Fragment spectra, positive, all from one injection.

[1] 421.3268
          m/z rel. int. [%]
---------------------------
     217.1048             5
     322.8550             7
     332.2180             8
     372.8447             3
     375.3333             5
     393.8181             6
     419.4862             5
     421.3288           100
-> Tentative composition C24H46NaO4+. Another ion of the same compound would help confirm this. Observed at 500 s.

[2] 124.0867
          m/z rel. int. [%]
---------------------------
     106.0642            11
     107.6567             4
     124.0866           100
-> Ion formula C6H10N3+; adduct and structure open. This scan alone may not settle the call. Observed at 501 s.

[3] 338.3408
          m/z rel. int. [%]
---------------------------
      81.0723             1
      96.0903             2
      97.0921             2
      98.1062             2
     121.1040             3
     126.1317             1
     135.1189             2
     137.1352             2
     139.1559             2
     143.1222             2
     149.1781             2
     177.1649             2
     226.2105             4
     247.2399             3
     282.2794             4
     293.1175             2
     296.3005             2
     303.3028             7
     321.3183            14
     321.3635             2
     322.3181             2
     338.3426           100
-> A weak lead: FA 22:1 amide, C22H43NO, [M+H]+. Observed at 502 s.

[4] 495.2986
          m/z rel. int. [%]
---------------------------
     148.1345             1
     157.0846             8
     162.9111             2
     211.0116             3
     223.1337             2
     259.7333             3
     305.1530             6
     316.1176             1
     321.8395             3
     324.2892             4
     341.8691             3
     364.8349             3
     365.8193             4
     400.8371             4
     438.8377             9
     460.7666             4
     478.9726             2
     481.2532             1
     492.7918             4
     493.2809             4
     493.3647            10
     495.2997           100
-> Ion formula C29H45NaO3P+; adduct and structure open. Another ion of the same compound would help confirm this. Observed at 503 s.

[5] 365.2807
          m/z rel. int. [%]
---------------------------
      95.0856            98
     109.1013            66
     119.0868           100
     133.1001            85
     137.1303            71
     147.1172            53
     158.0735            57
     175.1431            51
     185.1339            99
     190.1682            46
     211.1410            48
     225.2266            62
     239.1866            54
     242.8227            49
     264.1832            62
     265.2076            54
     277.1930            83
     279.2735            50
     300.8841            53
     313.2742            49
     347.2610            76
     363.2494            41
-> Tentative formulas, best first: C21H37N2O3+, score 0.19. Observed at 506 s.

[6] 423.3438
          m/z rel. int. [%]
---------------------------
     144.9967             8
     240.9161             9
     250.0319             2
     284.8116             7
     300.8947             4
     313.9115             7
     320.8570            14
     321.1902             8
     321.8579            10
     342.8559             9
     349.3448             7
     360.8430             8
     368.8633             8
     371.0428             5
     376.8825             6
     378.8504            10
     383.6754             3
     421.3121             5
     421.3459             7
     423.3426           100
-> Tentative composition C24H48NaO4+. Another ion of the same compound would help confirm this. Observed at 511 s.

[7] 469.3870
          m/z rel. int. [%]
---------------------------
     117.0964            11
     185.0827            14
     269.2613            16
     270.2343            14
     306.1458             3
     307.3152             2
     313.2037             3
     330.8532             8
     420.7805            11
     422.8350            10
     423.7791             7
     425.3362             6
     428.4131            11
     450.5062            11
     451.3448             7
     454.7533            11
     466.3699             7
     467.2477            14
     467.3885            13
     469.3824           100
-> Tentative composition C26H54NaO5+. Another ion of the same compound would help confirm this. Some main peaks are unassigned, so the spectrum may be mixed. Observed at 514 s.

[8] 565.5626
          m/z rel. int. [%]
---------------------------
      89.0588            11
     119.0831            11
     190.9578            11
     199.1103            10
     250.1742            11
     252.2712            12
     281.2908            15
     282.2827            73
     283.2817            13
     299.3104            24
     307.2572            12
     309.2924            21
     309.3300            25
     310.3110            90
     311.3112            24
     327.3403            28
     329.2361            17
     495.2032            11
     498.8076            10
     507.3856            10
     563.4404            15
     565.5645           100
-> Tentatively N-[2-(hexadecanoylamino)ethyl]octadecanamide, CCCCCCCCCCCCCCCCCC(=O)NCCNC(=O)CCCCCCCCCCCCCCC or a related isomer (C36H72N2O2, [M+H]+). This scan alone may not settle the call. Estimated probability 0.69. Observed at 524 s.
Ranked candidates for C36H72N2O2 [M+H]+: N-[2-(hexadecanoylamino)ethyl]octadecanamide, CCCCCCCCCCCCCCCCCC(=O)NCCNC(=O)CCCCCCCCCCCCCCC 69%; something else 31%
Peaks: 119.0831 C4H11N2O2+; 252.2712 C17H34N+; 282.2827 C18H36NO+; 309.2924 C19H37N2O+; 309.3300 C20H41N2+; 310.3110 C20H40NO+; 327.3403 C20H43N2O+; 565.5645 C36H73N2O2+ precursor

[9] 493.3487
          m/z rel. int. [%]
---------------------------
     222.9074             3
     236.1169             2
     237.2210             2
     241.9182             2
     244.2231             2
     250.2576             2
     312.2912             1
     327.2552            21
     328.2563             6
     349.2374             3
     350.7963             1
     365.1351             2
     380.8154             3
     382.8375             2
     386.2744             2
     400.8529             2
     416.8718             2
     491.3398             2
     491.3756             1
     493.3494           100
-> Tentative composition C27H50NaO6+. Observed at 525 s.
Peaks: 327.2552 C19H35O4+; 349.2374 C19H34NaO4+; 493.3494 C27H50NaO6+ precursor

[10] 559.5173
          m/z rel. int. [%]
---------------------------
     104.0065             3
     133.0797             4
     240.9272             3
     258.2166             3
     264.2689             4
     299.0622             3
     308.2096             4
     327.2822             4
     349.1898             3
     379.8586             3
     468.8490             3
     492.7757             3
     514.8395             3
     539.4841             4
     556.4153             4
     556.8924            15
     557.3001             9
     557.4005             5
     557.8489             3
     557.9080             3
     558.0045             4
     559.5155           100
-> Ion formula C34H68N2NaO2+; adduct and structure open. Another ion of the same compound would help confirm this. Observed at 535 s.

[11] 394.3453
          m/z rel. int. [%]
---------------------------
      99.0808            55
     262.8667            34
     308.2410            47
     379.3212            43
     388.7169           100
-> Tentative composition C28H44N+. This scan alone may not settle the call. Observed at 540 s.

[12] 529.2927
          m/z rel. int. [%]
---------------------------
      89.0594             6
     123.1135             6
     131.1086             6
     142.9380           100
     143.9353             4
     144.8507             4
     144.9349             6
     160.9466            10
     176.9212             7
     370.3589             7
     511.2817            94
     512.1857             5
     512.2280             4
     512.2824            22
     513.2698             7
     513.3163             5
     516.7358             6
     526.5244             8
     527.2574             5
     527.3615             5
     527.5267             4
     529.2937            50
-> Neutral losses: H2O to 511.2817. By mass alone: 131.1086 C7H15O2+, 89.0594 C4H9O2+. Observed at 558 s.

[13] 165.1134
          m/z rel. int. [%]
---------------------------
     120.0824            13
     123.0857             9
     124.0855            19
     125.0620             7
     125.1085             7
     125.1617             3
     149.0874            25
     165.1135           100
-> Ion formula C8H13N4+; adduct and structure open. This scan alone may not settle the call. Observed at 596 s.

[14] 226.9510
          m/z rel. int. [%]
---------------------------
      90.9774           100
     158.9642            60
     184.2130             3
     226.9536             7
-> Likely salt cluster ion: C3HO4F3Na3+. This scan alone may not settle the call. Estimated probability 0.95. Observed at 597 s.

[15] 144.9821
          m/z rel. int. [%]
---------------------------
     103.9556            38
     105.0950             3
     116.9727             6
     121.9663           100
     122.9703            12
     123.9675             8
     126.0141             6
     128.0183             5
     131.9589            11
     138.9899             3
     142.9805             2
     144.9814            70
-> Likely inorganic or metal-containing ion. Estimated probability 0.80. Observed at 597 s.

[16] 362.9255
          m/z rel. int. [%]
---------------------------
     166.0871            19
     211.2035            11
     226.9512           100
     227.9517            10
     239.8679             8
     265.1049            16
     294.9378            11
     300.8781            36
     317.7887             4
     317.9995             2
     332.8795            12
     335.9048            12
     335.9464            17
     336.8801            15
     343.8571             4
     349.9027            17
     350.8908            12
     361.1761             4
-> Likely inorganic or metal-containing ion. This scan alone may not settle the call. Estimated probability 0.78. Observed at 597 s.

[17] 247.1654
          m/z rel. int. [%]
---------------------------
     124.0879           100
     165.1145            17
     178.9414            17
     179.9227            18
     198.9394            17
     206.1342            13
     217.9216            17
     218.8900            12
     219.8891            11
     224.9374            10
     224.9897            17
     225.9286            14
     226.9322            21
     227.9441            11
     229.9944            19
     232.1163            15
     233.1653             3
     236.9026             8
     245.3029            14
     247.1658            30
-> Tentative composition C12H19N6+. This scan alone may not settle the call. Some main peaks are unassigned, so the spectrum may be mixed. Observed at 598 s.

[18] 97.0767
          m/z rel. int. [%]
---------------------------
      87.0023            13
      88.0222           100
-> Tentative composition C5H9N2+. Possibly formed in the source. Some main peaks are unassigned, so the spectrum may be mixed. Observed at 598 s.

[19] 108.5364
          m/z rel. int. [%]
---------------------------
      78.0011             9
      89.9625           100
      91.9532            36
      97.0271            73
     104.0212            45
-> Likely inorganic or metal-containing ion. This scan alone may not settle the call. Estimated probability 0.78. Observed at 599 s.

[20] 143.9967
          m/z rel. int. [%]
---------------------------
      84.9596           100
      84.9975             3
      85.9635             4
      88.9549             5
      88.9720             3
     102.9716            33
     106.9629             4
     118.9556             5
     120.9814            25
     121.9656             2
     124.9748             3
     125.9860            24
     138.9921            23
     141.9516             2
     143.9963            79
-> Likely inorganic or metal-containing ion. Estimated probability 0.80. Observed at 599 s.

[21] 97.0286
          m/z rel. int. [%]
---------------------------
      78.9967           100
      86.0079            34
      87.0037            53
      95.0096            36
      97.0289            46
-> Tentative composition C5H5O2+. This scan alone may not settle the call. Observed at 601 s.

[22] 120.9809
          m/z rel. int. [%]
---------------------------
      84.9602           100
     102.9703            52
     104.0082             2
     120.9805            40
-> Neutral losses: H2O to 102.9703, 2 H2O to 84.9602. Observed at 601 s.

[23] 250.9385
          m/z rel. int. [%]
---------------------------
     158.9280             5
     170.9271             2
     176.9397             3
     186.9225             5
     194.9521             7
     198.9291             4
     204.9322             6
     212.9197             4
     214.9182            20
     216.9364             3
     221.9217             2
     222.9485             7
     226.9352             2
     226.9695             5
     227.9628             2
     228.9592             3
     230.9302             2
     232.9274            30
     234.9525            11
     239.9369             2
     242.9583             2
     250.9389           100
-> Likely inorganic or metal-containing ion. Estimated probability 0.80. Observed at 601 s.

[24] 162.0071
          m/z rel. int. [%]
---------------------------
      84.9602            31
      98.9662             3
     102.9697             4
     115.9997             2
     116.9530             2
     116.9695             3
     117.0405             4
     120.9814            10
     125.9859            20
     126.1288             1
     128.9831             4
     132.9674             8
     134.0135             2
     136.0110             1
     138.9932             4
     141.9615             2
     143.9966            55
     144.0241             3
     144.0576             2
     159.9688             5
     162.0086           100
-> Likely inorganic or metal-containing ion. Estimated probability 0.80. Observed at 601 s.

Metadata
Source: Homo sapiens
Mass spectrometer: maXis
Study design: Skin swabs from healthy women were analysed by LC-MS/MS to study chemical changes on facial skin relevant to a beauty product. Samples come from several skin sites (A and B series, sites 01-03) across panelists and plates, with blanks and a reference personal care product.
Method: C18 reverse phase, ESI positive, maXis
Clinical group: healthy
Extract: ethanol-water 1:1
Material: facial skin swab
Dataset: Shiseido skin samples
